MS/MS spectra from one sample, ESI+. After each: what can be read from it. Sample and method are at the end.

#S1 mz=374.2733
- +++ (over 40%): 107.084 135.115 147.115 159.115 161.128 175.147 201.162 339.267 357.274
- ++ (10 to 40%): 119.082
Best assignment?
Best ion formula, uncertain: C24H37O3+. What was isolated is the M+1 isotope of that ion. Observed at 478 s.

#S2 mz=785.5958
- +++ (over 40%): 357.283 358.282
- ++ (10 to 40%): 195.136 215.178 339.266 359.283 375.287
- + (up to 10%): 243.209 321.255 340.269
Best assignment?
No formula scored well. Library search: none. Observed at 503 s.

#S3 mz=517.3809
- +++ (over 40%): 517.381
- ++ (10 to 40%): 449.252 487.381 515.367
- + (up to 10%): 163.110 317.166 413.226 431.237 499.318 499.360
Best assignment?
No formula scored well. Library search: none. Observed at 494 s.

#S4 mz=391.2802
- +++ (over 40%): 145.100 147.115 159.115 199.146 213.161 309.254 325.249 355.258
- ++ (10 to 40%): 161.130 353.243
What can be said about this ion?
Tentatively 12-Ketolithocholic acid, CC(CCC(=O)O)C1CCC2C3CCC4CC(O)CCC4(C)C3CC(=O)C12C (C24H38O4, [M+H]+). Class: Steroids and steroid derivatives. Observed at 479 s.
Candidates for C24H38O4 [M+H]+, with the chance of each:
- 12-Ketolithocholic acid, CC(CCC(=O)O)C1CCC2C3CCC4CC(O)CCC4(C)C3CC(=O)C12C 0.52
- 7beta-Hydroxy-12-oxo-5beta-cholan-24-oic Acid, CC(CCC(=O)O)C1CCC2C3C(O)CC4CCCCC4(C)C3CC(=O)C12C 0.04
- something else 0.44
Peaks:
- m/z 145.100 C11H13+
- m/z 147.115 C11H15+
- m/z 159.115 C12H15+
- m/z 161.130 C12H17+
- m/z 199.146 C15H19+
- m/z 213.161 C16H21+
- m/z 309.254 C23H33+ (loss of CH6O4)
- m/z 325.249 C23H33O+ (loss of CH6O3)
- m/z 355.258 C24H35O2+ (loss of 2 H2O)

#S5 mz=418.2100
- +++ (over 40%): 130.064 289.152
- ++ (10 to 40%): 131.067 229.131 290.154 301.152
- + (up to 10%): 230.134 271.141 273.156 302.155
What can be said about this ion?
C25H28N3O3+; most likely C25H27N3O3 as [M+H]+. No structure assigned. Observed at 455 s.
Peaks:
- m/z 130.064 C9H8N+
- m/z 229.131 C14H17N2O+
- m/z 271.141 C16H19N2O2+
- m/z 289.152 C16H21N2O3+
- m/z 301.152 C17H21N2O3+

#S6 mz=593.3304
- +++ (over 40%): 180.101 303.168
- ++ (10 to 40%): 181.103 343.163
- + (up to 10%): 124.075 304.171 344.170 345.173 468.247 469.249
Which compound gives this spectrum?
Tentatively Urobilinogen, CCC1=C(C)C(Cc2[nH]c(Cc3[nH]c(CC4NC(=O)C(C)=C4CC)c(C)c3CCC(=O)O)c(CCC(=O)O)c2C)NC1=O (C33H44N4O6, [M+H]+). Class: Tetrapyrroles and derivatives. Observed at 440 s.
Candidates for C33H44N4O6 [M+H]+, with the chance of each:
- Urobilinogen, CCC1=C(C)C(Cc2[nH]c(Cc3[nH]c(CC4NC(=O)C(C)=C4CC)c(C)c3CCC(=O)O)c(CCC(=O)O)c2C)NC1=O 0.65
- CCC1=C(C)C(Cc2[nH]c(Cc3[nH]c(CC4NC(=O)C(CC)=C4C)c(C)c3CCC(=O)O)c(CCC(=O)O)c2C)NC1=O 0.06
- something else 0.29
Peaks:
- m/z 124.075 C7H10NO+
- m/z 180.101 C10H14NO2+
- m/z 303.168 C17H23N2O3+
- m/z 343.163 C19H23N2O4+
- m/z 468.247 C26H34N3O5+

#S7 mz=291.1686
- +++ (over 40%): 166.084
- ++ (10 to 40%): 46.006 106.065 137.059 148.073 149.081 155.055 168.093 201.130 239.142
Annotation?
Best ion formula, uncertain: C16H23N2O3+. Observed at 415 s.
Peaks:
- m/z 106.065 C7H8N+
- m/z 137.059 C8H9O2+
- m/z 166.084 C9H12NO2+

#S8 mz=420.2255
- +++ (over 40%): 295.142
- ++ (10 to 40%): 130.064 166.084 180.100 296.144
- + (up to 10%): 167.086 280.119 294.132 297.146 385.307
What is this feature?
Best ion formula, uncertain: C25H30N3O3+. Observed at 415 s.
Peaks:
- m/z 130.064 C9H8N+
- m/z 166.084 C9H12NO2+
- m/z 180.100 C10H14NO2+
- m/z 295.142 C18H19N2O2+

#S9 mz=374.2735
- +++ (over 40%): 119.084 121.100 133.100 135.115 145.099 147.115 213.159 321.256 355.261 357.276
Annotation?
Best ion formula, uncertain: C24H37O3+. What was isolated is the M+1 isotope of that ion. Observed at 486 s.

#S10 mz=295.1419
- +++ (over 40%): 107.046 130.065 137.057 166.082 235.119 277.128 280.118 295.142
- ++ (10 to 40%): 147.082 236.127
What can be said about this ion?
Best ion formula, uncertain: C18H19N2O2+. Some main peaks are unassigned, so the spectrum may be mixed. Observed at 414 s.

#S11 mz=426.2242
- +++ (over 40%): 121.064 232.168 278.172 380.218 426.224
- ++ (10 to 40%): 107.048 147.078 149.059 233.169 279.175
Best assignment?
C25H32NO5+; most likely C25H31NO5 as [M+H]+. No structure assigned. Observed at 443 s.
Peaks:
- m/z 107.048 C7H7O+
- m/z 121.064 C8H9O+
- m/z 147.078 C10H11O+
- m/z 149.059 C9H9O2+
- m/z 232.168 C15H22NO+
- m/z 278.172 C16H24NO3+
- m/z 380.218 C24H30NO3+ (loss of CH2O2)
- m/z 426.224 C25H32NO5+ precursor

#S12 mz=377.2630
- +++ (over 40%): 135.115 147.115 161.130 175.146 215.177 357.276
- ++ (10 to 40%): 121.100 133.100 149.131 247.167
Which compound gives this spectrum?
Best ion formula, uncertain: C23H37O4+. Observed at 511 s.
Peaks:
- m/z 121.100 C9H13+
- m/z 133.100 C10H13+
- m/z 135.115 C10H15+
- m/z 147.115 C11H15+
- m/z 149.131 C11H17+
- m/z 161.130 C12H17+
- m/z 175.146 C13H19+
- m/z 215.177 C16H23+
- m/z 247.167 C16H23O2+

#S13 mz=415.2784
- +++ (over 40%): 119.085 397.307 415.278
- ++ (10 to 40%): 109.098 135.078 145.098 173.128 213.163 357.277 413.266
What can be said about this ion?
Likely ChenoDeoxyCholic acid, CC(CCC(=O)O)C1CCC2C3C(O)CC4CC(O)CCC4(C)C3CCC12C or a close isomer (C24H40O4, [M+Na]+). Class: Steroids and steroid derivatives. Observed at 511 s.
Candidates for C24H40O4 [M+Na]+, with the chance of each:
- ChenoDeoxyCholic acid, CC(CCC(=O)O)C1CCC2C3C(O)CC4CC(O)CCC4(C)C3CCC12C 0.20
- Deoxycholic acid, CC(CCC(=O)O)C1CCC2C3CCC4CC(O)CCC4(C)C3CC(O)C12C 0.10
- CC(CCC(=O)O)C1CCC2C3CCC4CC(O)CCC4(C)C3C(O)CC12C 0.05
- CC(CCC(=O)O)C1CC(O)C2C3CCC4CC(O)CCC4(C)C3CCC12C 0.05
- COC(=O)CC(C)C1CCC2C3C(O)CC4CC(O)CCC4(C)C3CCC12C 0.04
- something else 0.56
Peaks:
- m/z 119.085 C9H11+
- m/z 135.078 C7H12NaO+
- m/z 213.163 C16H21+
- m/z 357.277 C24H37O2+ (loss of H3NaO2)
- m/z 415.278 C24H40NaO4+ precursor

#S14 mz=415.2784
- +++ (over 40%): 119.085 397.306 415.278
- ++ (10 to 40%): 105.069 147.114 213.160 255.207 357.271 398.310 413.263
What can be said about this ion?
The ion is C24H40NaO4+. Class: Steroids and steroid derivatives. Observed at 508 s.
Peaks:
- m/z 105.069 C8H9+
- m/z 119.085 C9H11+
- m/z 415.278 C24H40NaO4+ precursor

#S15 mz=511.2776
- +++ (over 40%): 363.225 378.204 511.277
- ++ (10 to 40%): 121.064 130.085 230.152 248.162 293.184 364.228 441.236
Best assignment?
By mass alone: 121.064 C8H9O+. Ranked ion formulas (unconfirmed): C26H43N2O6S+ 0.18. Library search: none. Observed at 405 s.

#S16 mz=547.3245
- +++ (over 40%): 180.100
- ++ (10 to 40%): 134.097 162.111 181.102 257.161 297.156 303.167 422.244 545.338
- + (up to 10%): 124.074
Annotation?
Best ion formula, uncertain: C32H43N4O4+. Observed at 434 s.
Peaks:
- m/z 124.074 C7H10NO+
- m/z 162.111 C7H16NO3+
- m/z 180.100 C10H14NO2+
- m/z 297.156 C18H21N2O2+
- m/z 303.167 C17H23N2O3+
- m/z 422.244 C30H32NO+

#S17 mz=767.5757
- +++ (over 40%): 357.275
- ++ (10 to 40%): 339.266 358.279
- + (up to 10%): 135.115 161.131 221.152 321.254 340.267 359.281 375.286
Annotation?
[M+H]+ of C48H78O7; a weak lead is CC(CCC(=O)OC1CCC2(C)C(CCC3C2CC(O)C2(C)C(C(C)CCC(=O)O)CCC32)C1)C1CCC2C3CCC4CC(O)CCC4(C)C3CC(O)C12C or something close to it. Class: Steroids and steroid derivatives. Observed at 467 s.
Candidates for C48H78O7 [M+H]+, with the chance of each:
- CC(CCC(=O)OC1CCC2(C)C(C1)CC(O)C1C2CCC2(C)C(C(C)CCC(=O)O)CCC12)C1CCC2C3C(O)CC4CC(O)CCC4(C)C3CCC12C 0.12
- CC(CCC(=O)OC1CCC2(C)C(CCC3C2CC(O)C2(C)C(C(C)CCC(=O)O)CCC32)C1)C1CCC2C3CCC4CC(O)CCC4(C)C3CC(O)C12C 0.08
- CC(CCC(=O)O)C1CCC2C3C(O)CC4CC(OC(=O)CCC(C)C5CCC6C7CCC8CC(O)CCC8(C)C7CC(O)C56C)CCC4(C)C3CCC12C 0.03
- CC(CCC(=O)OC1CCC2(C)C(C1)CC(O)C1C2CCC2(C)C(C(C)CCC(=O)O)CCC12)C1CCC2C3CC(O)C4CC(O)CCC4(C)C3CCC12C 0.03
- CC(CCC(=O)OC1CC2CC(O)CCC2(C)C2CCC3(C)C(C(C)CCC(=O)O)CCC3C12)C1CCC2C3C(O)CC4CC(O)CCC4(C)C3CCC12C 0.03
- something else 0.71
Peaks:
- m/z 221.152 C14H21O2+
- m/z 321.254 C24H33+
- m/z 339.266 C24H35O+
- m/z 357.275 C24H37O2+
- m/z 375.286 C24H39O3+

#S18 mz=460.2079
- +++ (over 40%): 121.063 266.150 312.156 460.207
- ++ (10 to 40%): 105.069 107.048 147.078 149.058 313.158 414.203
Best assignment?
Best ion formula, uncertain: C28H30NO5+. Observed at 448 s.
Peaks:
- m/z 105.069 C8H9+
- m/z 107.048 C7H7O+
- m/z 121.063 C8H9O+
- m/z 147.078 C10H11O+
- m/z 149.058 C9H9O2+
- m/z 266.150 C15H22O4+•
- m/z 312.156 C19H22NO3+
- m/z 414.203 C27H28NO3+ (loss of CH2O2)
- m/z 460.207 C28H30NO5+ precursor

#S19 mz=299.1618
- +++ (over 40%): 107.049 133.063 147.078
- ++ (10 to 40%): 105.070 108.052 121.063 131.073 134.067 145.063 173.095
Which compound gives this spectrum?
The ion is C19H23O3+. A better scan would help confirm this. Observed at 439 s.
Peaks:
- m/z 105.070 C8H9+
- m/z 107.049 C7H7O+
- m/z 121.063 C8H9O+
- m/z 133.063 C9H9O+
- m/z 173.095 C12H13O+

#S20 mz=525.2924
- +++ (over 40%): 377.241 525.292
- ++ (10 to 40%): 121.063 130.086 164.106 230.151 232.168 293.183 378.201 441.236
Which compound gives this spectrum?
Ranked ion formulas (unconfirmed): C30H41N2O6+ 0.51. The first would be C30H40N2O6 as [M+H]+. Under C30H41N2O6+: fragment formulas: 441.236 C25H33N2O5+, 377.241 C21H33N2O4+, 293.183 C16H25N2O3+, 232.168 C15H22NO+, 230.151 C15H20NO+, 164.106 C10H14NO+, 130.086 C6H12NO2+, 121.063 C8H9O+. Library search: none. Observed at 428 s.

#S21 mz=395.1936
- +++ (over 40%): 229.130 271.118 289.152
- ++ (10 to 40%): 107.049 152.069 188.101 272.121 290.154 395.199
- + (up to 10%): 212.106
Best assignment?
C23H27N2O4+; most likely C23H26N2O4 as [M+H]+. No structure assigned. Observed at 405 s.
Peaks:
- m/z 107.049 C7H7O+
- m/z 152.069 C8H10NO2+
- m/z 212.106 C14H14NO+
- m/z 271.118 C16H17NO3+•
- m/z 289.152 C16H21N2O3+

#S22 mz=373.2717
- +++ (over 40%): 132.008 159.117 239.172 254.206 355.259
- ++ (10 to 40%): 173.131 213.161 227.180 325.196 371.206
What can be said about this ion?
The ion is C24H37O3+. Observed at 429 s.

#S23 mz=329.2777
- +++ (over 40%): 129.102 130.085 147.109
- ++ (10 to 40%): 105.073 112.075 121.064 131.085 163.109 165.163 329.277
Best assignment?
[M+H]+ of C18H36N2O3; a weak lead is Lys-C12:0, CCCCCCCCCCCC(=O)NC(CCCCN)C(=O)O or something close to it. Class: Carboxylic acids and derivatives. Observed at 405 s.
Candidates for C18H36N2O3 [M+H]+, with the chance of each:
- Lys-C12:0, CCCCCCCCCCCC(=O)NC(CCCCN)C(=O)O 0.21
- Lauroyl Lysine, CCCCCCCCCCCC(=O)NCCCCC(N)C(=O)O 0.16
- something else 0.63
Peaks:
- m/z 112.075 C6H10NO+
- m/z 121.064 C8H9O+
- m/z 129.102 C6H13N2O+
- m/z 130.085 C6H12NO2+
- m/z 131.085 C10H11+
- m/z 165.163 C12H21+
- m/z 329.277 C18H37N2O3+ precursor

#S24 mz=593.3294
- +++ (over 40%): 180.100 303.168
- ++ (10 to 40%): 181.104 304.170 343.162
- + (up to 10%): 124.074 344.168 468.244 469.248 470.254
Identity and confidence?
Tentatively Urobilinogen, CCC1=C(C)C(Cc2[nH]c(Cc3[nH]c(CC4NC(=O)C(C)=C4CC)c(C)c3CCC(=O)O)c(CCC(=O)O)c2C)NC1=O (C33H44N4O6, [M+H]+). Class: Tetrapyrroles and derivatives. Observed at 439 s.
Candidates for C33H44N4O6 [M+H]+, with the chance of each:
- Urobilinogen, CCC1=C(C)C(Cc2[nH]c(Cc3[nH]c(CC4NC(=O)C(C)=C4CC)c(C)c3CCC(=O)O)c(CCC(=O)O)c2C)NC1=O 0.69
- CCC1=C(C)C(Cc2[nH]c(Cc3[nH]c(CC4NC(=O)C(CC)=C4C)c(C)c3CCC(=O)O)c(CCC(=O)O)c2C)NC1=O 0.06
- something else 0.25
Peaks:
- m/z 124.074 C7H10NO+
- m/z 180.100 C10H14NO2+
- m/z 303.168 C17H23N2O3+
- m/z 343.162 C19H23N2O4+
- m/z 468.244 C26H34N3O5+

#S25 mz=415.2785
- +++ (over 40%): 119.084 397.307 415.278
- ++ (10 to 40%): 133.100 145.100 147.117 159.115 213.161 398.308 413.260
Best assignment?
The ion is C24H40NaO4+. Class: Steroids and steroid derivatives. Observed at 509 s.
Peaks:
- m/z 119.084 C9H11+
- m/z 133.100 C10H13+
- m/z 145.100 C11H13+
- m/z 159.115 C12H15+
- m/z 415.278 C24H40NaO4+ precursor

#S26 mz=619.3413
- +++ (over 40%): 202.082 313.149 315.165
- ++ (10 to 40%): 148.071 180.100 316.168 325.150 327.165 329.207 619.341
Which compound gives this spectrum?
Tentatively Stercobilinogen, CCC1C(=O)NC(Cc2[nH]c(Cc3[nH]c(CC4NC(=O)C(C)C4CC)c(C)c3CCC(=O)O)c(CCC(=O)O)c2C)C1C (C33H48N4O6, [M+Na]+). Class: Tetrapyrroles and derivatives. Observed at 451 s.
Candidates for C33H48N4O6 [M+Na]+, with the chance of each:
- Stercobilinogen, CCC1C(=O)NC(Cc2[nH]c(Cc3[nH]c(CC4NC(=O)C(C)C4CC)c(C)c3CCC(=O)O)c(CCC(=O)O)c2C)C1C 0.68
- something else 0.32
Peaks:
- m/z 180.100 C10H14NO2+
- m/z 619.341 C33H48N4NaO6+ precursor

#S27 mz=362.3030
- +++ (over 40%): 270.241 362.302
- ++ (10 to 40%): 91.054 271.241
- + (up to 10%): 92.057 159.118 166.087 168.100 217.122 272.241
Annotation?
The ion is C23H40NO2+. A better scan would help confirm this. Observed at 425 s.
Peaks:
- m/z 91.054 C7H7+
- m/z 270.241 C16H32NO2+ (loss of C7H8)
- m/z 271.241 C20H31+ (loss of C3H9NO2)
- m/z 362.302 C23H40NO2+ precursor

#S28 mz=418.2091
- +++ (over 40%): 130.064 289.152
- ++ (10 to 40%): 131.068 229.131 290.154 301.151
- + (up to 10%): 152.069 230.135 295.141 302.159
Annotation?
C25H28N3O3+; most likely C25H27N3O3 as [M+H]+. No structure assigned. Observed at 451 s.
Peaks:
- m/z 130.064 C9H8N+
- m/z 152.069 C8H10NO2+
- m/z 229.131 C14H17N2O+
- m/z 289.152 C16H21N2O3+
- m/z 295.141 C18H19N2O2+
- m/z 301.151 C17H21N2O3+

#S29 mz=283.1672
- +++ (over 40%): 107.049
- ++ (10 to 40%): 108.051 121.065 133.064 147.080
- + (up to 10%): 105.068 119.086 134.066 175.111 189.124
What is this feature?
Ranked ion formulas (unconfirmed): C19H23O2+ 0.83. Under C19H23O2+: assigned ions: 175.111 C12H15O+, 147.080 C10H11O+, 133.064 C9H9O+, 107.049 C7H7O+, 105.068 C8H9+. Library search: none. Observed at 416 s.

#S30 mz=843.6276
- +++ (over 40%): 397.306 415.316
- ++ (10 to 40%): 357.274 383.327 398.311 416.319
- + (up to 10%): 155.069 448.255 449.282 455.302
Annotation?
No formula scored well. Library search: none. Observed at 514 s.

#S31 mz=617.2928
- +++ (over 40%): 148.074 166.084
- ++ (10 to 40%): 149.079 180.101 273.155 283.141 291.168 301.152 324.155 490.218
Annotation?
C34H41N4O7+; most likely C34H40N4O7 as [M+H]+. No structure assigned. Class: Tetrapyrroles and derivatives. A better scan would help confirm this. Observed at 424 s.
Candidates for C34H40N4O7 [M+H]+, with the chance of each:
- CCC1=C(C)C(Cc2[nH]c(C3c4[nH]c(Cc5[nH]c(C=O)c(C)c5CC)c(C)c4C(=O)C3C(=O)O)c(CCC(=O)O)c2C)NC1=O (in silico) 0.13
- something else 0.87
Peaks:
- m/z 148.074 C9H10NO+
- m/z 166.084 C7H10N4O+•
- m/z 180.101 C10H14NO2+
- m/z 283.141 C17H19N2O2+
- m/z 291.168 C16H23N2O3+
- m/z 301.152 C17H21N2O3+
- m/z 490.218 C29H32NO6+

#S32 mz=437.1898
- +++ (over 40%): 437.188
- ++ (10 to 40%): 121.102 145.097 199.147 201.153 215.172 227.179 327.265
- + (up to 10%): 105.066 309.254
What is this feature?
Best ion formula, uncertain: C24H30NaO6+. A better scan would help confirm this. Observed at 484 s.

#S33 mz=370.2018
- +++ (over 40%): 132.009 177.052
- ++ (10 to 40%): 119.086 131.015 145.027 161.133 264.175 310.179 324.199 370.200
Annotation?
Best ion formula, uncertain: C19H32NO4S+. A better scan would help confirm this. Observed at 430 s.
Peaks:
- m/z 119.086 C9H11+
- m/z 131.015 C5H7O2S+
- m/z 132.009 C4H6NO2S+
- m/z 145.027 C9H5O2+
- m/z 177.052 C10H9O3+
- m/z 264.175 C16H26NS+
- m/z 324.199 C18H30NO2S+ (loss of CH2O2)
- m/z 370.200 C19H32NO4S+ precursor

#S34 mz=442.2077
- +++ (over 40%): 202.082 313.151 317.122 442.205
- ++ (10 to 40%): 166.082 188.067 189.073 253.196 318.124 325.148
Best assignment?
C25H29N3NaO3+; most likely C25H29N3O3 as [M+Na]+. No structure assigned. A better scan would help confirm this. Observed at 415 s.
Peaks:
- m/z 166.082 C7H13NNaO2+
- m/z 188.067 C9H11NNaO2+
- m/z 202.082 C10H13NNaO2+
- m/z 317.122 C18H18N2NaO2+
- m/z 325.148 C17H22N2NaO3+
- m/z 442.205 C25H29N3NaO3+ precursor

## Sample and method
Organisms in the study include: Homo sapiens, Rattus norvegicus
Acquired on: maXis
Preparation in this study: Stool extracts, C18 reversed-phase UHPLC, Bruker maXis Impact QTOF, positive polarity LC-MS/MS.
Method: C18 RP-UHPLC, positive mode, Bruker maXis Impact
Material: stool
Dataset: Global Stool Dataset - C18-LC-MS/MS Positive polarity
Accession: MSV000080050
